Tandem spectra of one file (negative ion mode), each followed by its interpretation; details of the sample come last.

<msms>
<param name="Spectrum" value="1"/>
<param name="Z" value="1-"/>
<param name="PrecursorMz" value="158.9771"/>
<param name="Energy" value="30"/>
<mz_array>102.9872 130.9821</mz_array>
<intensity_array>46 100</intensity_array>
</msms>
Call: Likely magnesium adduct ion: MgC3H3O6-. RT 631 s.

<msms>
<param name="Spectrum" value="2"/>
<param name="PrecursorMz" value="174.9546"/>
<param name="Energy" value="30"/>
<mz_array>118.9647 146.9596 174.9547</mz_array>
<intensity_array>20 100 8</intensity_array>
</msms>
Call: Likely calcium adduct ion: CaC3H3O6-. A better scan would help confirm this. RT 631 s.

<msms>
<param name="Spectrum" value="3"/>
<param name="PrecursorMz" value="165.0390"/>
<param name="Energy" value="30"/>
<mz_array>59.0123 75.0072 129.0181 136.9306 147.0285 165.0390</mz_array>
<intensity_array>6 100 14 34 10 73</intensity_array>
<ann>"" "C2H3O3- (loss of C3H6O3)" "C5H5O4- (loss of 2 H2O)" "" "C5H7O5- (loss of H2O)" "precursor"</ann>
</msms>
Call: Likely Xylonic acid, O=C(O)C(O)C(O)C(O)CO (C5H10O6, [M-H]-). RT 633 s.
Structure candidates for C5H10O6 [M-H]-, most likely first: Xylonic acid, O=C(O)C(O)C(O)C(O)CO, p=80%; other, p=20%

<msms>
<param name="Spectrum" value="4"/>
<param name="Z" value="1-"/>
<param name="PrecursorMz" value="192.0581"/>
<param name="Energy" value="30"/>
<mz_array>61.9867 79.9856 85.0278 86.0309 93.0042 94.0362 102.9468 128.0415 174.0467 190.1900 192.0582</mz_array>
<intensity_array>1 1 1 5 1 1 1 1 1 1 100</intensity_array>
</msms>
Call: The ion is C7H11O6-. What was isolated is the M+1 isotope of that ion. RT 633 s.

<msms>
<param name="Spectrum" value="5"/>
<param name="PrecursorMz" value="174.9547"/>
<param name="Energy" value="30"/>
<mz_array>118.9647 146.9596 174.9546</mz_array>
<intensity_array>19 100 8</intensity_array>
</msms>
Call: Likely calcium adduct ion: CaC3H3O6-. A better scan would help confirm this. RT 635 s.

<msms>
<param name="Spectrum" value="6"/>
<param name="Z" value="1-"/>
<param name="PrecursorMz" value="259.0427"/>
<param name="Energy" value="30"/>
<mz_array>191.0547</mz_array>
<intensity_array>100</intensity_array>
<ann>"C7H11O6- quinate"</ann>
</msms>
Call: Likely Quinic acid, O=C(O)C1(O)CC(O)C(O)C(O)C1 (C7H12O6, [M-H+HCOONa]-). Class: Organooxygen compounds. This ion alone may not settle the call. RT 635 s.

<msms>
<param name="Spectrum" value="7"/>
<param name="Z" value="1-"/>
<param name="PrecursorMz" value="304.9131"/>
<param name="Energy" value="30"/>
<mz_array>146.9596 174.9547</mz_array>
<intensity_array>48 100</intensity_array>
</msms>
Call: Likely inorganic or metal-containing ion. A better scan would help confirm this. RT 635 s.

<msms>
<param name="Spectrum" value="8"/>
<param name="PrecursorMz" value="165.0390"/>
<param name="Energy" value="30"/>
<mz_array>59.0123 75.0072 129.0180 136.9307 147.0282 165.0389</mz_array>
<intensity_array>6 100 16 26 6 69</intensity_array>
<ann>"C2H3O2- acetate or sugar cross-ring ion" "C2H3O3- (loss of C3H6O3)" "C5H5O4- (loss of 2 H2O)" "" "C5H7O5- (loss of H2O)" "precursor"</ann>
</msms>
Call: Likely Xylonic acid, O=C(O)C(O)C(O)C(O)CO (C5H10O6, [M-H]-). RT 636 s.
Structure candidates for C5H10O6 [M-H]-, most likely first: Xylonic acid, O=C(O)C(O)C(O)C(O)CO, p=80%; other, p=20%

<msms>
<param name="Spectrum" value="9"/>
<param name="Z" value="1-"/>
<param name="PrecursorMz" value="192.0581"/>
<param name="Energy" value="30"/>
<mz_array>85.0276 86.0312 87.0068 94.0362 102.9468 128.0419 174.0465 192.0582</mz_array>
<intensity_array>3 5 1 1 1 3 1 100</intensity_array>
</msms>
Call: Ion formula probably C7H11O6-. What was isolated is the M+1 isotope of that ion. RT 636 s.

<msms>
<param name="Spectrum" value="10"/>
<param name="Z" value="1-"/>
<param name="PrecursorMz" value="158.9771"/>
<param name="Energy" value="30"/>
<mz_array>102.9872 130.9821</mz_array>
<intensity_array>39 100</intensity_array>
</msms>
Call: Likely magnesium adduct ion: MgC3H3O6-. A better scan would help confirm this. RT 637 s.

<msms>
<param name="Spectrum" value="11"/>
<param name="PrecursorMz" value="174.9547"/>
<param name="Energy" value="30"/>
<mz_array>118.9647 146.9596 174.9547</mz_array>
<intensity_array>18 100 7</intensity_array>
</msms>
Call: Likely calcium adduct ion: CaC3H3O6-. A better scan would help confirm this. RT 638 s.

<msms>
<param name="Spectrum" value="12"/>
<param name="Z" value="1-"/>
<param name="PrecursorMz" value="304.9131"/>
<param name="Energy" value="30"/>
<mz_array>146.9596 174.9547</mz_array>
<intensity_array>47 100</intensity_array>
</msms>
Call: Likely inorganic or metal-containing ion. A better scan would help confirm this. RT 638 s.

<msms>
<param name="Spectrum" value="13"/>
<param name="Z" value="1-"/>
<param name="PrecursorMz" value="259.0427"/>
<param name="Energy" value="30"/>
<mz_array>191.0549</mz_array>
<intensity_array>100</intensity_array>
<ann>"C7H11O6- quinate"</ann>
</msms>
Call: Likely Quinic acid, O=C(O)C1(O)CC(O)C(O)C(O)C1 (C7H12O6, [M-H+HCOONa]-). This ion alone may not settle the call. RT 638 s.

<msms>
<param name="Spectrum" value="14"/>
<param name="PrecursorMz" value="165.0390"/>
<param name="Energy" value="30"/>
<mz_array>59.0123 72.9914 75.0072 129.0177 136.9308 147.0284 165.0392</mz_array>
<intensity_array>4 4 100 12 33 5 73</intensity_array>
<ann>"C2H3O2- acetate or sugar cross-ring ion" "" "C2H3O3- (loss of C3H6O3)" "C5H5O4- (loss of 2 H2O)" "" "C5H7O5- (loss of H2O)" "precursor"</ann>
</msms>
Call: Likely Xylonic acid, O=C(O)C(O)C(O)C(O)CO (C5H10O6, [M-H]-). Class: Organooxygen compounds. RT 639 s.
Structure candidates for C5H10O6 [M-H]-, most likely first: Xylonic acid, O=C(O)C(O)C(O)C(O)CO, p=80%; other, p=20%

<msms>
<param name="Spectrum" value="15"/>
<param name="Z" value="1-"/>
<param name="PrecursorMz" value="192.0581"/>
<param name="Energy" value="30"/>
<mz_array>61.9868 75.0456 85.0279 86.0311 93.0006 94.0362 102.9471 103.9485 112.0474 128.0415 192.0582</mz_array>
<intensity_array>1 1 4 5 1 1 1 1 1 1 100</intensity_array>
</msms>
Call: Ion formula probably C7H11O6-. What was isolated is the M+1 isotope of that ion. RT 640 s.

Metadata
Sample origin: Homo sapiens
Instrument: Thermo Q Exactive Plus Orbitrap
Material: jejunum lumen supernatant
Time: time point 10
Method: HILIC, negative mode
Run details: factor: Time point 10
Study: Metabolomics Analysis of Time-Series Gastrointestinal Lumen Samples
